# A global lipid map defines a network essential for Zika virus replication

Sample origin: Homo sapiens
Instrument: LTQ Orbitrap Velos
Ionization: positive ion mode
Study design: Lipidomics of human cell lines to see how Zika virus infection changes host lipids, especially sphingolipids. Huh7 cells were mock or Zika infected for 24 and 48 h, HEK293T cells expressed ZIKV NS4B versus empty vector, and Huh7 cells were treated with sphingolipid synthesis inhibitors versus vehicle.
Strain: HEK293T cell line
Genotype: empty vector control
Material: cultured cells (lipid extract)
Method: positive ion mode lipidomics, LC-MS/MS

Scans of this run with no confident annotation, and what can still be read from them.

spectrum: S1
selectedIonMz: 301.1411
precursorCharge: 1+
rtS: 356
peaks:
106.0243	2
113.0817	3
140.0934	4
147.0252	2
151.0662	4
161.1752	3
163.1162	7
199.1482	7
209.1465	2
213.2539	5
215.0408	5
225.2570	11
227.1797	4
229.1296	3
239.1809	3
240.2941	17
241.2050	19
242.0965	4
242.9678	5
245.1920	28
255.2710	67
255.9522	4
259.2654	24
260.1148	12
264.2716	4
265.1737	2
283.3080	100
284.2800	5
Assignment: Ion formula C16H22NaO4+; adduct and structure open. Another ion of the same compound would help confirm this. Much of the strong signal is not assigned to this ion.

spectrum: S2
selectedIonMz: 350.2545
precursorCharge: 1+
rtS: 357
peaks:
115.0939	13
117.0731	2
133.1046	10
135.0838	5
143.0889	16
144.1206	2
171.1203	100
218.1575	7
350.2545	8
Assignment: Tentative formulas, best first: C18H40NOS2+ (83% of fragment height). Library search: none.

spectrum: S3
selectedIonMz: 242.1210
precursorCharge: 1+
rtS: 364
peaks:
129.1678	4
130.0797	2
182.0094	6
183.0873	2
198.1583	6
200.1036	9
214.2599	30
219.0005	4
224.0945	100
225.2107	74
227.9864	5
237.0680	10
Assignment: Ion formula probably C12H20NO2S+. This scan alone may not settle the call. Much of the strong signal is not assigned to this ion.

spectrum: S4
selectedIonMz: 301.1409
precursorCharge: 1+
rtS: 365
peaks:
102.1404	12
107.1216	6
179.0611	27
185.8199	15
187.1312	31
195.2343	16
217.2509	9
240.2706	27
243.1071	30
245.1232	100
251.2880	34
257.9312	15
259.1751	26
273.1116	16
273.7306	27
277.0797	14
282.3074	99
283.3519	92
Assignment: Ion formula probably C16H22NaO4+. Another ion of the same compound would help confirm this. Much of the strong signal is not assigned to this ion.

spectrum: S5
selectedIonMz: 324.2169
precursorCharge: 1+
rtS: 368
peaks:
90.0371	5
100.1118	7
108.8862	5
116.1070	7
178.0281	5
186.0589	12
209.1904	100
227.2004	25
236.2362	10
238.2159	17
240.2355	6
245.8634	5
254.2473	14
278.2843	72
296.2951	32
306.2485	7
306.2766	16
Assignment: Ion formula probably C18H30NO4+. This scan alone may not settle the call.

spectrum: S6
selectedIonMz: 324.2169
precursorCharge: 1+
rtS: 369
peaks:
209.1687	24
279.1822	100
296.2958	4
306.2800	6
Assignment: Ion formula probably C18H30NO4+.

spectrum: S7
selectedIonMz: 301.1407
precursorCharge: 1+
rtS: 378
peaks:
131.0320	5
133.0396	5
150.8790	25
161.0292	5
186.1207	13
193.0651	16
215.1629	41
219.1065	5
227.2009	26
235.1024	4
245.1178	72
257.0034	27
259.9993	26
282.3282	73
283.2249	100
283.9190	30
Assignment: Ion formula C16H22NaO4+; adduct and structure open. This scan alone may not settle the call. Much of the strong signal is not assigned to this ion.

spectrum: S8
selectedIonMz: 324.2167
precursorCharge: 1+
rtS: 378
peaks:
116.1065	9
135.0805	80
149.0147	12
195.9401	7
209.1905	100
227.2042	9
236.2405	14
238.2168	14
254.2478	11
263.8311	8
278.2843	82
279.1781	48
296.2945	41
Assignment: Ion formula probably C18H30NO4+. This scan alone may not settle the call.

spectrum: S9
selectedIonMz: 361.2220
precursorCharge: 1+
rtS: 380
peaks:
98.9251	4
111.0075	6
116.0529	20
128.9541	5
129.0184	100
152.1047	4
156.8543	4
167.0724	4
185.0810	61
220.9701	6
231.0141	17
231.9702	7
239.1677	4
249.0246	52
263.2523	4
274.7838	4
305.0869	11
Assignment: [M+H]+ of C18H32O7; best candidate, uncertain: Tributyl citrate, CCCCOC(=O)CC(O)(CC(=O)OCCCC)C(=O)OCCCC. This scan alone may not settle the call. (p = 0.60).
Fragment ions: 185.0810 = C9H13O4+; 129.0184 = C5H5O4+; 111.0075 = C5H3O3+
Candidates for C18H32O7 [M+H]+, with the chance of each: Tributyl citrate, CCCCOC(=O)CC(O)(CC(=O)OCCCC)C(=O)OCCCC (0.60); tris(2-methylpropyl) 2-hydroxypropane-1,2,3-tricarboxylate, CC(C)COC(=O)CC(O)(CC(=O)OCC(C)C)C(=O)OCC(C)C (0.05); something else (0.35)

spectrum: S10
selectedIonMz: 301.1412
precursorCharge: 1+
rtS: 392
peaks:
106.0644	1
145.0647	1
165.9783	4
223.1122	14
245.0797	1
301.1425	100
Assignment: Ion C16H22NaO4+, likely [M+Na]+ of C16H22O4; structure open. (p = 0.72).
Fragment ions: 301.1425 = C16H22NaO4+ (precursor); 245.0797 = C12H14NaO4+ (loss of C4H8); 223.1122 = C16H15O+ (loss of H7NaO3); 145.0647 = C10H9O+
Candidates for C16H22O4 [M+Na]+, with the chance of each: Dibutyl phthalate, CCCCOC(=O)c1ccccc1C(=O)OCCCC (0.18); something else (0.82)

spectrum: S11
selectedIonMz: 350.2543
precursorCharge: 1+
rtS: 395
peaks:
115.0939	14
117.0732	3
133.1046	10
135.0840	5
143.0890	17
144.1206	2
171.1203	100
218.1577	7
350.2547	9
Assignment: Tentative formulas, best first: C18H40NOS2+ (83% of fragment height). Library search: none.

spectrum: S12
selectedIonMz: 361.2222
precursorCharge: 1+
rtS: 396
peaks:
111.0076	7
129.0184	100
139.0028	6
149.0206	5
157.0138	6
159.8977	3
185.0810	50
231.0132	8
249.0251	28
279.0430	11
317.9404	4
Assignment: [M+H]+ of C18H32O7, probably Tributyl citrate, CCCCOC(=O)CC(O)(CC(=O)OCCCC)C(=O)OCCCC. (p = 0.89).
Fragment ions: 185.0810 = C9H13O4+; 157.0138 = C6H5O5+; 129.0184 = C5H5O4+; 111.0076 = C5H3O3+
Candidates for C18H32O7 [M+H]+, with the chance of each: Tributyl citrate, CCCCOC(=O)CC(O)(CC(=O)OCCCC)C(=O)OCCCC (0.89); something else (0.11)

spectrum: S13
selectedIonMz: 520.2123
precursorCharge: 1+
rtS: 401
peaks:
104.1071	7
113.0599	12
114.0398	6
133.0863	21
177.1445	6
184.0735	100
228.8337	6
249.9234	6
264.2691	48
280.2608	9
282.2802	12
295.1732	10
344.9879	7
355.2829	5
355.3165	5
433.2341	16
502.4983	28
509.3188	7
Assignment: Small ions: 133.0863 C6H13O3+, 113.0599 C6H9O2+, 104.1071 C5H14NO+. No confident formula. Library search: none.

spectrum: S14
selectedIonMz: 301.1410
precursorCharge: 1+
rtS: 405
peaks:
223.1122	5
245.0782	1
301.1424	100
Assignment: Ion C16H22NaO4+, likely [M+Na]+ of C16H22O4; structure open. (p = 0.70).
Fragment ions: 301.1424 = C16H22NaO4+ (precursor); 245.0782 = C12H14NaO4+ (loss of C4H8); 223.1122 = C16H15O+ (loss of H7NaO3)
Candidates for C16H22O4 [M+Na]+, with the chance of each: Dibutyl phthalate, CCCCOC(=O)c1ccccc1C(=O)OCCCC (0.18); something else (0.82)

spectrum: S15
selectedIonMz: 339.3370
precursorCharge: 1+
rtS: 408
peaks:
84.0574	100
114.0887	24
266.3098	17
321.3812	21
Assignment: Ion formula C21H43N2O+; adduct and structure open. This scan alone may not settle the call. (p = 0.92)

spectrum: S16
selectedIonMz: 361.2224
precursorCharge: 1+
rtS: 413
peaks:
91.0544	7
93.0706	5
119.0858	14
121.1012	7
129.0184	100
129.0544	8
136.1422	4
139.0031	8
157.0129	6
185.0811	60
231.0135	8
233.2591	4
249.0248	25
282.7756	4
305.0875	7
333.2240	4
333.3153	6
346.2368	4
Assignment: [M+H]+ of C18H32O7, probably Tributyl citrate, CCCCOC(=O)CC(O)(CC(=O)OCCCC)C(=O)OCCCC. (p = 0.87).
Fragment ions: 185.0811 = C9H13O4+; 157.0129 = C6H5O5+; 129.0544 = C6H9O3+; 129.0184 = C5H5O4+; 121.1012 = C9H13+; 119.0858 = C9H11+; 93.0706 = C7H9+; 91.0544 = C7H7+
Candidates for C18H32O7 [M+H]+, with the chance of each: Tributyl citrate, CCCCOC(=O)CC(O)(CC(=O)OCCCC)C(=O)OCCCC (0.87); something else (0.13)

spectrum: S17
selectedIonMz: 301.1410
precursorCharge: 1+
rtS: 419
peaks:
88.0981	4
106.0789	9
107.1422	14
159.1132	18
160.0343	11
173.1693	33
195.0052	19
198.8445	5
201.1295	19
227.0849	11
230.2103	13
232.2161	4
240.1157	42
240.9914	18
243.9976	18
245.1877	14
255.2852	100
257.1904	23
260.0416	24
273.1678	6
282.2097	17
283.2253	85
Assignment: Ion formula C16H22NaO4+; adduct and structure open. Another ion of the same compound would help confirm this. Much of the strong signal is not assigned to this ion.

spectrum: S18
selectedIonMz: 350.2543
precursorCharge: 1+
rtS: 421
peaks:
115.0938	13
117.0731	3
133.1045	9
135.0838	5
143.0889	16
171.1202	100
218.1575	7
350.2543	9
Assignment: Tentative formulas, best first: C18H40NOS2+ (83% of fragment height). If right, neutral C18H39NOS2, [M+H]+. Assuming C18H40NOS2+: assigned ions: 218.1575 C11H24NOS+, 171.1202 C10H19S+, 143.0889 C8H15S+, 135.0838 C6H15OS+, 133.1045 C7H17S+. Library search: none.

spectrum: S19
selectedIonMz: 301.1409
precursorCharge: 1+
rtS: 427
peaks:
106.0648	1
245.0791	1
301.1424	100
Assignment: Ion C16H22NaO4+, likely [M+Na]+ of C16H22O4; structure open. Another ion of the same compound would help confirm this. (p = 0.74).
Fragment ions: 301.1424 = C16H22NaO4+ (precursor); 245.0791 = C12H14NaO4+ (loss of C4H8)
